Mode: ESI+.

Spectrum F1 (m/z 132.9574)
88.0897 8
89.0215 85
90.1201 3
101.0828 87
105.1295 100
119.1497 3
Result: Reads as inorganic or metal-containing ion. This scan alone may not settle the call. Estimated probability 0.65. Observed at 10.7 min.

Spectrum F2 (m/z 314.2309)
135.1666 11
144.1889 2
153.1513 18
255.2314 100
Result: Tentative composition C17H32NO4+. This scan alone may not settle the call. Estimated probability 0.66. Observed at 10.7 min.
Annotated peaks: 255.2314 C16H31O2+ (loss of CHNO2)

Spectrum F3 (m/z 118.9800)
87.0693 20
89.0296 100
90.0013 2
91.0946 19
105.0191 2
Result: Reads as inorganic or metal-containing ion. This scan alone may not settle the call. Estimated probability 0.78. Observed at 10.7 min.

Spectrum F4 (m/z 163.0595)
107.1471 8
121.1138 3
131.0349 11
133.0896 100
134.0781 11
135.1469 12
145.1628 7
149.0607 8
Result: Tentative composition C6H11O5+. This scan alone may not settle the call. Much of the strong signal is not assigned to this ion. Observed at 10.7 min.

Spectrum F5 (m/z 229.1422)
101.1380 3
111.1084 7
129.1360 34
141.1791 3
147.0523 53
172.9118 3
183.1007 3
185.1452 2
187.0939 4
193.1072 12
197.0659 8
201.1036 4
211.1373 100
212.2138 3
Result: Tentative composition C12H21O4+. This scan alone may not settle the call. Much of the strong signal is not assigned to this ion. Observed at 10.7 min.

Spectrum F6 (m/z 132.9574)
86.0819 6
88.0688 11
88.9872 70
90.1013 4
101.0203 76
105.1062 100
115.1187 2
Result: Reads as inorganic or metal-containing ion. This scan alone may not settle the call. Estimated probability 0.71. Observed at 10.7 min.

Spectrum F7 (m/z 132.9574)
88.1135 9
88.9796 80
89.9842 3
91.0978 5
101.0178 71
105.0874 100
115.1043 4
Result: Reads as inorganic or metal-containing ion. This scan alone may not settle the call. Estimated probability 0.73. Observed at 10.7 min.

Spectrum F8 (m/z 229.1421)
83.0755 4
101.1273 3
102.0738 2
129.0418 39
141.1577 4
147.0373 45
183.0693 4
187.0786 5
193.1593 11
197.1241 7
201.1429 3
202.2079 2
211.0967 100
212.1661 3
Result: Tentative composition C12H21O4+. This scan alone may not settle the call. Much of the strong signal is not assigned to this ion. Observed at 10.7 min.

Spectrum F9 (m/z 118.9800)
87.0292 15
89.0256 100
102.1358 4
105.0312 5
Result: Reads as inorganic or metal-containing ion. This scan alone may not settle the call. Estimated probability 0.78. Observed at 10.7 min.

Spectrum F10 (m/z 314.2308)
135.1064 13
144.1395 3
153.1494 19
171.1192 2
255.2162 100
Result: Tentative composition C17H32NO4+. This scan alone may not settle the call. Much of the strong signal is not assigned to this ion. Observed at 10.7 min.

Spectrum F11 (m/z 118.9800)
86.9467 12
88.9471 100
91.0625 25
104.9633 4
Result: Reads as inorganic or metal-containing ion. Estimated probability 0.80. Observed at 10.7 min.

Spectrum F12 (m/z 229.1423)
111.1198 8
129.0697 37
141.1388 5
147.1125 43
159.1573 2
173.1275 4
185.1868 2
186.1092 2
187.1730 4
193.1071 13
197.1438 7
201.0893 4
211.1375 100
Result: Composition C12H21O4+; not identified further. This scan alone may not settle the call. Much of the strong signal is not assigned to this ion. Observed at 10.7 min.

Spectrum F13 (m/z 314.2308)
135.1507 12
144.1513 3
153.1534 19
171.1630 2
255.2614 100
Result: Tentative composition C17H32NO4+. This scan alone may not settle the call. Much of the strong signal is not assigned to this ion. Observed at 10.7 min.

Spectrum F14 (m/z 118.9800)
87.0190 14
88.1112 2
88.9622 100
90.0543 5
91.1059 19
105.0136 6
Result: Reads as inorganic or metal-containing ion. This scan alone may not settle the call. Estimated probability 0.78. Observed at 10.7 min.

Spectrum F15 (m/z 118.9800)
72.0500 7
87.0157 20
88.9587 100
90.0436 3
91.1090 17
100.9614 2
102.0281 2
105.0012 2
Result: Reads as inorganic or metal-containing ion. Estimated probability 0.80. Observed at 10.7 min.

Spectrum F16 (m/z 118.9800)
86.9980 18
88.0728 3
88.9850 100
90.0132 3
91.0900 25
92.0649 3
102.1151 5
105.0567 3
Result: Reads as inorganic or metal-containing ion. This scan alone may not settle the call. Estimated probability 0.78. Observed at 10.7 min.

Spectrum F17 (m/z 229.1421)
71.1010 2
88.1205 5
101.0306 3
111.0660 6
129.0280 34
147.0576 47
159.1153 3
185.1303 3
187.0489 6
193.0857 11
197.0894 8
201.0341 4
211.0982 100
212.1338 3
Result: Tentative composition C12H21O4+. This scan alone may not settle the call. Much of the strong signal is not assigned to this ion. Observed at 10.7 min.

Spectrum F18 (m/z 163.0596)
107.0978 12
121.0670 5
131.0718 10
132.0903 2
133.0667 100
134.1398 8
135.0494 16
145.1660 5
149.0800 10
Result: Tentative composition C6H11O5+. This scan alone may not settle the call. Much of the strong signal is not assigned to this ion. Observed at 10.7 min.

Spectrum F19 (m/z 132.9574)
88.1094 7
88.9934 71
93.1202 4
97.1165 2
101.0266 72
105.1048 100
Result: Reads as inorganic or metal-containing ion. This scan alone may not settle the call. Estimated probability 0.58. Observed at 10.7 min.

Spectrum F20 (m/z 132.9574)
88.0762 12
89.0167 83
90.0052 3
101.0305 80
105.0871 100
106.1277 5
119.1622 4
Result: Reads as inorganic or metal-containing ion. This scan alone may not settle the call. Estimated probability 0.71. Observed at 10.7 min.

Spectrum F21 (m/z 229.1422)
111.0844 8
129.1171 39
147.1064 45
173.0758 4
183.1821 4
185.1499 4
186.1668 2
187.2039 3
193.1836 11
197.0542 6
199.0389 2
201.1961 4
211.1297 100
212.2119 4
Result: Tentative composition C12H21O4+. This scan alone may not settle the call. Observed at 10.7 min.

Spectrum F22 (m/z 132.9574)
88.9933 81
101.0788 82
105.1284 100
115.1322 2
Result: Reads as inorganic or metal-containing ion. This scan alone may not settle the call. Estimated probability 0.65. Observed at 10.7 min.

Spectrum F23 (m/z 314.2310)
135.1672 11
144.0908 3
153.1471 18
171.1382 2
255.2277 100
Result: Tentative composition C17H32NO4+. This scan alone may not settle the call. Much of the strong signal is not assigned to this ion. Observed at 10.7 min.

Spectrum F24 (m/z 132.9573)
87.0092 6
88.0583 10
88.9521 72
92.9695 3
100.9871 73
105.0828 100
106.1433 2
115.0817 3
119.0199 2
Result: Reads as inorganic or metal-containing ion. This scan alone may not settle the call. Estimated probability 0.72. Observed at 10.7 min.

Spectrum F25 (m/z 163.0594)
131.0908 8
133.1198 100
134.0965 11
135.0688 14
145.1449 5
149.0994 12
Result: Tentative composition C6H11O5+. This scan alone may not settle the call. Much of the strong signal is not assigned to this ion. Observed at 10.7 min.

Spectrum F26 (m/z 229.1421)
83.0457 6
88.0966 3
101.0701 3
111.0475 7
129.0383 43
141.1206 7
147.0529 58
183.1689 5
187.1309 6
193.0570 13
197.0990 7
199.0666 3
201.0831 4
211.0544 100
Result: Tentative composition C12H21O4+. This scan alone may not settle the call. Much of the strong signal is not assigned to this ion. Observed at 10.7 min.

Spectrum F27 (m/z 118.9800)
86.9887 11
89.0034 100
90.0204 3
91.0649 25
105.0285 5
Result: Reads as inorganic or metal-containing ion. This scan alone may not settle the call. Estimated probability 0.78. Observed at 10.7 min.

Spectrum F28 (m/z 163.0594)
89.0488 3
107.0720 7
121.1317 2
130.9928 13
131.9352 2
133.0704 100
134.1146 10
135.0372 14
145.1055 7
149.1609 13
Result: Tentative composition C6H11O5+. This scan alone may not settle the call. Much of the strong signal is not assigned to this ion. Observed at 10.7 min.

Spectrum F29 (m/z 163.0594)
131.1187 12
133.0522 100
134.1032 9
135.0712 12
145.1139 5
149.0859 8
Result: Tentative composition C6H11O5+. Observed at 10.6 min.

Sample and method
Sample origin: Homo sapiens
MS platform: LTQ Orbitrap Velos (Thermo Scientific)
Study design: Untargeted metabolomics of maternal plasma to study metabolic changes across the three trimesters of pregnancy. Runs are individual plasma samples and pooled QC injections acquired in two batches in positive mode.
Sample: material: maternal plasma
Study: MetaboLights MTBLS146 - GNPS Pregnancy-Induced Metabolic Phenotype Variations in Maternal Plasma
Keywords: Homo sapiens
